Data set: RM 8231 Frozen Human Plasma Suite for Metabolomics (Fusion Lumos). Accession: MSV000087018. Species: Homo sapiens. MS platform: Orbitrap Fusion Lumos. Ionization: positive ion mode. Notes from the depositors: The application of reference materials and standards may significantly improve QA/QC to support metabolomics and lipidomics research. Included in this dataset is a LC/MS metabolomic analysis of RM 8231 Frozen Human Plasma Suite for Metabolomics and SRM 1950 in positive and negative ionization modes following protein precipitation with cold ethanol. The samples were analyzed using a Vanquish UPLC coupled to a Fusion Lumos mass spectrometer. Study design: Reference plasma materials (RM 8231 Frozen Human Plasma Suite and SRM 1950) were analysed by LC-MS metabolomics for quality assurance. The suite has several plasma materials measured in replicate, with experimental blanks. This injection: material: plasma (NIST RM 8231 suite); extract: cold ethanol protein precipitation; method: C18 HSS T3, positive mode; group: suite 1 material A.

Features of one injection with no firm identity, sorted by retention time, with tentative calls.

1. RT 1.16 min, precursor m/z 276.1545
130.0489 100 C5H8NO3+
84.0437 86 C4H6NO+
147.0755 27 C5H11N2O3+
101.0701 10 C4H9N2O+
168.0644 6 C8H10NO3+
102.0541 5 C4H8NO2+
84.0800 5 C5H10N+
130.0853 3
196.0594 3
160.0335 2
241.0807 2
213.0860 2
195.0754 2
242.0649 2
150.0538 1
56.0490 1
70.0646 1
122.0589 1
259.0920 1
147.1117 1
Annotation: Ion formula probably C11H22N3O5+. Likely class: Carboxylic acids and derivatives. Estimated probability 0.86.

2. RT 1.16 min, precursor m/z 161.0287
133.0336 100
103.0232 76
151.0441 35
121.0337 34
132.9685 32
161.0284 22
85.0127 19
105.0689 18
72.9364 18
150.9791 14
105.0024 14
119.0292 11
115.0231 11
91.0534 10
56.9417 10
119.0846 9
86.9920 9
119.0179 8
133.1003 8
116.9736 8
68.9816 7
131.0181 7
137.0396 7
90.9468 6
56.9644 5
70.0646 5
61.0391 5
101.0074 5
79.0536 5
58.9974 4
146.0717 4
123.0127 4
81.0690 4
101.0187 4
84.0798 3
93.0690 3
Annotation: Neutral losses: CO to 133.0336, CH2O2 to 115.0231. Formula: undetermined. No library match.

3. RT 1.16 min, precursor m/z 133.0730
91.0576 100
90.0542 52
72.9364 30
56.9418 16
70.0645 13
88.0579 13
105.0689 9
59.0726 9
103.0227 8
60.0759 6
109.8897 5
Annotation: Low-mass fragments fit 90.0542 C3H8NO2+, 70.0645 C4H8N+. Formula: undetermined. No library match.

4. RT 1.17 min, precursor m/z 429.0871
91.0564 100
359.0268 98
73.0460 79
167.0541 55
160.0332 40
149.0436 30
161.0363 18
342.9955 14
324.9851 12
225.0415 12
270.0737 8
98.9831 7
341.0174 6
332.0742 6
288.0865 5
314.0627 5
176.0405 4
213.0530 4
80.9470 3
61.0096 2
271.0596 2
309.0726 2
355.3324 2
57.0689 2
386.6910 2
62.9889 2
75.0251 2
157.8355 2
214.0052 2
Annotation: Likely siloxane background ion. Estimated probability 0.95.

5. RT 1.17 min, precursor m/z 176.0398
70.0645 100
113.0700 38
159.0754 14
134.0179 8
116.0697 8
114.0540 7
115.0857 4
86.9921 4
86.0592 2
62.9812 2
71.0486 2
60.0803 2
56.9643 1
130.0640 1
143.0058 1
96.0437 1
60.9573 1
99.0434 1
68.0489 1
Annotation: Formula: undetermined. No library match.

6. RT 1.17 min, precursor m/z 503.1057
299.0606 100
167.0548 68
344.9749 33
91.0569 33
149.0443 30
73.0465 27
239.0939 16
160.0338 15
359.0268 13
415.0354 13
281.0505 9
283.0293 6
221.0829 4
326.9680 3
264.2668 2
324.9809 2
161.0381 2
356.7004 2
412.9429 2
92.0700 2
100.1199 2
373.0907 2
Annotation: Likely siloxane background ion. Estimated probability 0.95.

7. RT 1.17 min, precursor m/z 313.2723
57.0694 100 C4H9+
71.0849 66 C5H11+
313.2724 44 C19H37O3+ precursor
57.0330 36 C3H5O+
95.0847 33 C7H11+
85.1004 27 C6H13+
83.0848 17 C6H11+
176.0396 16
81.0691 15 C6H9+
109.1003 14 C8H13+
55.0539 14 C4H7+
69.0693 13 C5H9+
134.0178 11
160.0316 11
97.1004 10 C7H13+
67.0537 10 C5H7+
156.9330 10
62.9813 7
142.0166 7
123.1159 7 C9H15+
271.1117 7
137.0175 7
213.0525 7
299.0583 6
270.1280 5
270.0757 5
80.9473 5
174.9444 5
82.9443 5
257.2467 4
159.0431 4
216.9540 4
137.1314 4
231.8318 4
269.0782 4
261.2912 4
Annotation: Likely the lipid MG 16:0 (C19H38O4, [M+H-H2O]+). Estimated probability 0.89.

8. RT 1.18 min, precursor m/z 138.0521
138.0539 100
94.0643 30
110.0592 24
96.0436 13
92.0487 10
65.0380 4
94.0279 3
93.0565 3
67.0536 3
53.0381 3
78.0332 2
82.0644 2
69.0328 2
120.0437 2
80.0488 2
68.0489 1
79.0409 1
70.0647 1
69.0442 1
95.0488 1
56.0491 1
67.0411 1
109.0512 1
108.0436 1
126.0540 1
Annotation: Low-mass fragments fit 110.0592 C6H8NO+, 96.0436 C5H6NO+, 94.0643 C6H8N+, 94.0279 C5H4NO+, 82.0644 C5H8N+, 69.0328 C4H5O+, 67.0536 C5H7+, 53.0381 C4H5+. Formula: undetermined. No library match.

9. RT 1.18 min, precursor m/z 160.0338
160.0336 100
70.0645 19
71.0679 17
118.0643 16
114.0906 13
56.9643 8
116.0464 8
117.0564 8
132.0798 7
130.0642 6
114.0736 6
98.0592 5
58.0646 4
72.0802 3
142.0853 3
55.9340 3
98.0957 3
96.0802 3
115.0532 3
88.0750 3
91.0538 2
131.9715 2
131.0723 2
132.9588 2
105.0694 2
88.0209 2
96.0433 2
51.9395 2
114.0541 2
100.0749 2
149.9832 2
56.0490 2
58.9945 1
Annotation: Low-mass fragments fit 115.0532 C9H7+. Formula: undetermined. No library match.

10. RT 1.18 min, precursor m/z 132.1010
90.0542 100 C3H8NO2+ loss of C3H6
58.0646 15 C3H8N+ loss of C3H6O2
59.0724 14
132.1008 11 C6H14NO2+ precursor
87.0545 7
86.0956 4
114.0654 3
72.0551 2
87.0783 2
115.0491 1
86.0702 1
86.0591 1
Annotation: Ion C6H14NO2+, likely [M+H]+ of C6H13NO2; structure open. Estimated probability 0.72.

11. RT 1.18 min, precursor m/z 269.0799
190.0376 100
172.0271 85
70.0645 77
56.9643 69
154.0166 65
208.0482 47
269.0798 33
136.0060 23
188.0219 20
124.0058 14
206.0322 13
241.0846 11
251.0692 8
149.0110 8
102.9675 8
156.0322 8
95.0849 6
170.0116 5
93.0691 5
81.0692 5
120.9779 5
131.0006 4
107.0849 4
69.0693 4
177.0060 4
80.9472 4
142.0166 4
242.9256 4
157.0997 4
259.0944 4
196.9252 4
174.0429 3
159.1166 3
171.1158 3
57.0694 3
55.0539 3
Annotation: Reads as calcium adduct ion (CaC10H17N2O4+). Estimated probability 0.62.

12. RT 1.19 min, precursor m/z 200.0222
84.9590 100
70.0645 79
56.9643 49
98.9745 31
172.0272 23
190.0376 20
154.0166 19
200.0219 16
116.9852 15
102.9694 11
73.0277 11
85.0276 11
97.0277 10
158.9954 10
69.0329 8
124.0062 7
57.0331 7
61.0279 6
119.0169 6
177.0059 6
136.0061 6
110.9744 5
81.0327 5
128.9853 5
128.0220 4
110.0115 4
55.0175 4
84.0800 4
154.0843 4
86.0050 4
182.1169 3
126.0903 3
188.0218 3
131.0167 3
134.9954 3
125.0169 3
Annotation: Reads as calcium adduct ion (CaC6H10NO4+). Estimated probability 0.57.

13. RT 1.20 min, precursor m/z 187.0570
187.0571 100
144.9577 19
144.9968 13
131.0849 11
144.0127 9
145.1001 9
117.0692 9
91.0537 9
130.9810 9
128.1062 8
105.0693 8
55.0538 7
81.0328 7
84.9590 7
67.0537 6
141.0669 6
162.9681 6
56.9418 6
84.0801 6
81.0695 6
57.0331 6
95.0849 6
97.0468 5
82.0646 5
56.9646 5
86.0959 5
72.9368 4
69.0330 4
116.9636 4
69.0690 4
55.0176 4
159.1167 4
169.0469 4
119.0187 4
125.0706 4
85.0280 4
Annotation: Neutral losses: H2O to 169.0469. Low-mass fragments fit 82.0646 C5H8N+, 57.0331 C3H5O+, 55.0538 C4H7+. Formula: undetermined. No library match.

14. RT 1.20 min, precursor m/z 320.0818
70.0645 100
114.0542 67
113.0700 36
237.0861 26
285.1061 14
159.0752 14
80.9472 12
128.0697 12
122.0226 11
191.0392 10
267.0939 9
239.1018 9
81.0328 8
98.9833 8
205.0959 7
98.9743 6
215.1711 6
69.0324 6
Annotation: Neutral losses: C5H7NO3 to 191.0392. Low-mass fragments fit 114.0542 C5H8NO2+, 113.0700 C5H9N2O+, 81.0328 C5H5O+, 70.0645 C4H8N+. Candidate ion formulas, none certain: C9H14N5O8+, score 0.13. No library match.

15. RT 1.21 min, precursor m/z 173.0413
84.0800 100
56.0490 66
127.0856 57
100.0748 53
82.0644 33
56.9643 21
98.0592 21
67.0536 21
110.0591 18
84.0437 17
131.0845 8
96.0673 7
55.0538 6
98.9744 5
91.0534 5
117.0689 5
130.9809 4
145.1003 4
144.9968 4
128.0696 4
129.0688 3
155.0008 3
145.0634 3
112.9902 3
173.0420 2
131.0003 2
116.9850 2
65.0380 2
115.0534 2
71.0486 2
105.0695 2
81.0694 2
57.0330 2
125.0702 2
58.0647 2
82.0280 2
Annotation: Formula: undetermined. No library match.

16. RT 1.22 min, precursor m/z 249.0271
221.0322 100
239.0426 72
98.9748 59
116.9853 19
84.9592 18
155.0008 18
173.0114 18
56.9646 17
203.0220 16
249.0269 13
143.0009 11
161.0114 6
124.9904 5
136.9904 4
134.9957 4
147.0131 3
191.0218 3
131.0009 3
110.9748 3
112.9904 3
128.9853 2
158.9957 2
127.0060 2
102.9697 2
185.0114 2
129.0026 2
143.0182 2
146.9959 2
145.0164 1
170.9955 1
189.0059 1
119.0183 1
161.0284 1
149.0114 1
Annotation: Reads as calcium adduct ion (CaC7H13O7+). Estimated probability 0.95.
